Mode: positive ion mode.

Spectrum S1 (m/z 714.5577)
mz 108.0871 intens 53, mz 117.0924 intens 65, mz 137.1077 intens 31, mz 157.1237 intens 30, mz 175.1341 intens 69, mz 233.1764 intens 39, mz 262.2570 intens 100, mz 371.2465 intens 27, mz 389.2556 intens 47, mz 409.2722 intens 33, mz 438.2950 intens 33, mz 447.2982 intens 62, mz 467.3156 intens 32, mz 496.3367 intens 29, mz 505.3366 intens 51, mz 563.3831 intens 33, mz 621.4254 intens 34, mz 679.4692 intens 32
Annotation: Fragments with one fitting formula: 137.1077 C8H13N2+. RT = 9.5 min

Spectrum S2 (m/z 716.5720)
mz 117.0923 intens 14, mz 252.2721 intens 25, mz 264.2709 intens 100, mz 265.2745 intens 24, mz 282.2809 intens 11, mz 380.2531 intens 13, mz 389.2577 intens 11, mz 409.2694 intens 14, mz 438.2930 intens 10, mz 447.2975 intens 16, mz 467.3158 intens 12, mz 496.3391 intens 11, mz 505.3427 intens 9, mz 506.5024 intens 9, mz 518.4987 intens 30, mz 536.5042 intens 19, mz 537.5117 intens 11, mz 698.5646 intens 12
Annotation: Best ion formula, uncertain: C40H78NO9+. This scan alone may not settle the call. RT = 9.8 min

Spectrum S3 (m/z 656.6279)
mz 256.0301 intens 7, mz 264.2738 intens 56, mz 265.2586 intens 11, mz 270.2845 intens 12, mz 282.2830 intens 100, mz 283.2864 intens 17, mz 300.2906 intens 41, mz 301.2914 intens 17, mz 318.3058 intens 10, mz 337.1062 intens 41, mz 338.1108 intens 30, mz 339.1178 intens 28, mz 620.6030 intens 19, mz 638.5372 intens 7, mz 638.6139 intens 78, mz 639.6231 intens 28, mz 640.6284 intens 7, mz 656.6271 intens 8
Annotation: Mass differences fit H2O to 638.6139, 2 H2O to 620.6030. RT = 9.3 min

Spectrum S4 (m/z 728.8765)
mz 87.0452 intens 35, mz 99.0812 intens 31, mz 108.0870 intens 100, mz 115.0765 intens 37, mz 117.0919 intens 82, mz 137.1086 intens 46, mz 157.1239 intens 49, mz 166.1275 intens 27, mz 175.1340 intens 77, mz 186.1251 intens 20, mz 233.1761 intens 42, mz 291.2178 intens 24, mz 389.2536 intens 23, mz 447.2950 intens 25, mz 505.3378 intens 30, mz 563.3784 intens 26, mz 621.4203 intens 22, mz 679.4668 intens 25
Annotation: Fragments with one fitting formula: 117.0919 C6H13O2+, 115.0765 C6H11O2+, 99.0812 C6H11O+, 87.0452 C4H7O2+. RT = 10.1 min

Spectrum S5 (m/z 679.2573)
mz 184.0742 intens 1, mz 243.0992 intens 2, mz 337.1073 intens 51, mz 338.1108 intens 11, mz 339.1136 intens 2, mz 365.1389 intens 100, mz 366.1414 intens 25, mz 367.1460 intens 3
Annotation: Formula candidates: C33H43O15+ (100% of fragment height); C31H44NaO15+ (100% of fragment height). RT = 9.7 min

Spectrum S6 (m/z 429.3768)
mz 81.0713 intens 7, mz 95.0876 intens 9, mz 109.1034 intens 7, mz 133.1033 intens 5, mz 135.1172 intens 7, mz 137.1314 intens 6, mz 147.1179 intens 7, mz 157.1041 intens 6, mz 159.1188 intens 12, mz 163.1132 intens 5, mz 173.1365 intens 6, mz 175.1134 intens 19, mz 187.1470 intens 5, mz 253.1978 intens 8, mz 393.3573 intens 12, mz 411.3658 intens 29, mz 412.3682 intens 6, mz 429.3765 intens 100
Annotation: Mass differences fit H2O to 411.3658, 2 H2O to 393.3573. Fragments with one fitting formula: 135.1172 C10H15+. RT = 9.4 min

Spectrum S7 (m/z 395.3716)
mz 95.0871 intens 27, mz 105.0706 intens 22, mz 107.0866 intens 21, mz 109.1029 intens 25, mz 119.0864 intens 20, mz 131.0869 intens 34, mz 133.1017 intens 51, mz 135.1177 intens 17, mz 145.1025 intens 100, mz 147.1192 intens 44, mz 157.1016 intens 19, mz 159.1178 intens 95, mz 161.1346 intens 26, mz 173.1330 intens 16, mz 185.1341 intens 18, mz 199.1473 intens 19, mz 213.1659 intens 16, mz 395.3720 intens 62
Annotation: Fragments with one fitting formula: 173.1330 C13H17+, 157.1016 C12H13+, 135.1177 C10H15+, 133.1017 C10H13+, 119.0864 C9H11+, 107.0866 C8H11+, 105.0706 C8H9+. RT = 9.3 min

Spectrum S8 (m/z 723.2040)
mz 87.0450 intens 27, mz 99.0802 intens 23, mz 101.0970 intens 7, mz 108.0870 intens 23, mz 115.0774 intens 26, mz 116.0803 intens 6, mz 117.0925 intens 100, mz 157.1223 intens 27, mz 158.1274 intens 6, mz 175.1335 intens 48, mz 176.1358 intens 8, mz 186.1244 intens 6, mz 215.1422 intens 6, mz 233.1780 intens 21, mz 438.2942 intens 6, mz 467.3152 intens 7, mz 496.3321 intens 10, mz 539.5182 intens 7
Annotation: Fragments with one fitting formula: 101.0970 C6H13O+, 87.0450 C4H7O2+. RT = 10.0 min

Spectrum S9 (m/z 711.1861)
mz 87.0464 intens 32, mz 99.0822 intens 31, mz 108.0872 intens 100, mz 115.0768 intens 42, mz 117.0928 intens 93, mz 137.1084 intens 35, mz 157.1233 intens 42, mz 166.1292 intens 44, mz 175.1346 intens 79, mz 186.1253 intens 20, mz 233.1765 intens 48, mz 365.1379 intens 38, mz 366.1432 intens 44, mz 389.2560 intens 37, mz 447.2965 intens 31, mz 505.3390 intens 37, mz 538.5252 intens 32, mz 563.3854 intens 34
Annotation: Fragments with one fitting formula: 157.1233 C9H17O2+, 137.1084 C8H13N2+. RT = 9.6 min

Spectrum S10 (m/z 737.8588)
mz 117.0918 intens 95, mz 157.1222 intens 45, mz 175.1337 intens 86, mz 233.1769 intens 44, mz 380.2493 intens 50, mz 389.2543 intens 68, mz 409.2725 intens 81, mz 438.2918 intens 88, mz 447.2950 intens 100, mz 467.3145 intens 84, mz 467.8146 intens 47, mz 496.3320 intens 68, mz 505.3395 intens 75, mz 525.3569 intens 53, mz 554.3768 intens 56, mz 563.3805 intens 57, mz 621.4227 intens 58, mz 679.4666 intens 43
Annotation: Fragments with one fitting formula: 117.0918 C6H13O2+. RT = 10.2 min

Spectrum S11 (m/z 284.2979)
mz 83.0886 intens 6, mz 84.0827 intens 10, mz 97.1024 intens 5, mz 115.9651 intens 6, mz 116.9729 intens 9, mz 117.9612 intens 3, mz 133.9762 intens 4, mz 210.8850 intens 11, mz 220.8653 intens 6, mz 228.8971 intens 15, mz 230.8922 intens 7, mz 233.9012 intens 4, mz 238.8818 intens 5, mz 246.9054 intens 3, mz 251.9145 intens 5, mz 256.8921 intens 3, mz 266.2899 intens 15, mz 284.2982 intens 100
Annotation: Likely inorganic or metal-containing ion. This scan alone may not settle the call. Confidence 0.78. RT = 9.3 min

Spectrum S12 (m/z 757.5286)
mz 117.0901 intens 5 "C6H13O2+", mz 157.1081 intens 2, mz 175.1341 intens 2, mz 184.0771 intens 2, mz 186.1284 intens 2 "C13H16N+", mz 233.1747 intens 2, mz 244.1645 intens 2 "C14H23NNaO+", mz 331.2126 intens 1, mz 389.2543 intens 4, mz 445.2372 intens 2, mz 447.3026 intens 4, mz 505.3405 intens 3, mz 506.3396 intens 2, mz 563.3812 intens 5, mz 621.4305 intens 2, mz 737.5152 intens 2, mz 739.5236 intens 2, mz 757.5295 intens 100 "C42H75N2NaO6P+ precursor"
Annotation: Best ion formula, uncertain: C42H75N2NaO6P+. This ion alone may not settle the call. Confidence 0.82. RT = 9.4 min

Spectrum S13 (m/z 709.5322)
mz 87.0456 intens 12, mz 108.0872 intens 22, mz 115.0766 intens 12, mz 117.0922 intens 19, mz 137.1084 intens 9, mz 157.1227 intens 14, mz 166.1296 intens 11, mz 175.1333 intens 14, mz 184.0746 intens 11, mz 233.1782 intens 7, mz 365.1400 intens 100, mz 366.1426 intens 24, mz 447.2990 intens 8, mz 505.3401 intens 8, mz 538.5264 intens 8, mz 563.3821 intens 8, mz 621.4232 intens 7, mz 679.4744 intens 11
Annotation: Fragments with one fitting formula: 137.1084 C8H13N2+, 117.0922 C6H13O2+, 115.0766 C6H11O2+. RT = 9.7 min

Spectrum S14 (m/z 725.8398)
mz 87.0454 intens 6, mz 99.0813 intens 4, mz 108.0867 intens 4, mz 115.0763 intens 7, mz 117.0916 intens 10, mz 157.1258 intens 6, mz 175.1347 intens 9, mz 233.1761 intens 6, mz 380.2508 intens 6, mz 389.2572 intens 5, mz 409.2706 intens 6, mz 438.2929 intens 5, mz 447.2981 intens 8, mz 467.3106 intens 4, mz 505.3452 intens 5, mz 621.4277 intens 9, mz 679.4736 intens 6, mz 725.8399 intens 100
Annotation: Fragments with one fitting formula: 115.0763 C6H11O2+, 99.0813 C6H11O+, 87.0454 C4H7O2+. RT = 9.8 min

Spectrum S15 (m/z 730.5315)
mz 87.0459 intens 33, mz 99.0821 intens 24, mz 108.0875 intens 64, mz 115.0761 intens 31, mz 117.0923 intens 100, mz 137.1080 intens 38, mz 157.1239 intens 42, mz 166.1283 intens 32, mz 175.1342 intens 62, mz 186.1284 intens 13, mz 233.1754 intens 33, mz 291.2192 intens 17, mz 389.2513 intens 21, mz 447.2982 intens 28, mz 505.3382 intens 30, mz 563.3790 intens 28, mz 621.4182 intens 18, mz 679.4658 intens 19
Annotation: Best ion formula, uncertain: C40H77NO8P+. This scan alone may not settle the call. RT = 10.0 min

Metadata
Sample origin: Homo sapiens
Acquired on: maXis
Preparation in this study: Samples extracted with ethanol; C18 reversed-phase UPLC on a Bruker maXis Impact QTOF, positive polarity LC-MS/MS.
Clinical group: healthy late preterm infant
Method: C18 RP-UPLC maXis Impact positive mode
Material: feces
